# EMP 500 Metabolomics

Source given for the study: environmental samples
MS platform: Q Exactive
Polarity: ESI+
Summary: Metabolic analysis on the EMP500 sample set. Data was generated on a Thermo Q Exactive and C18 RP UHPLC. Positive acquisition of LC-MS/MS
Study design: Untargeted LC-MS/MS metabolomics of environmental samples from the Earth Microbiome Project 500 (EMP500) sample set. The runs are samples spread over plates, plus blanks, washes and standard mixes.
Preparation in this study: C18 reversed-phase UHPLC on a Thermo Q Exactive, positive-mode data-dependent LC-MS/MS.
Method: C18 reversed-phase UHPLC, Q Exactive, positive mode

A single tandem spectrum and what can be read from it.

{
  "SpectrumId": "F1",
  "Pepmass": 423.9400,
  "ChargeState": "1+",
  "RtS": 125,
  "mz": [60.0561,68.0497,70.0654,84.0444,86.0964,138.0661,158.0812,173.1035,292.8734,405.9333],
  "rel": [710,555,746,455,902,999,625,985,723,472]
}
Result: Fragments with one fitting formula: 158.0812 C7H12NO3+, 138.0661 C6H8N3O+, 86.0964 C5H12N+, 84.0444 C4H6NO+, 70.0654 C4H8N+, 68.0497 C4H6N+. Often a marker: 86.0964 (leucine or isoleucine immonium), 84.0444 (glutamate or glutamine fragment), 70.0654 (proline immonium); isomers are possible. Formula: undetermined. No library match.
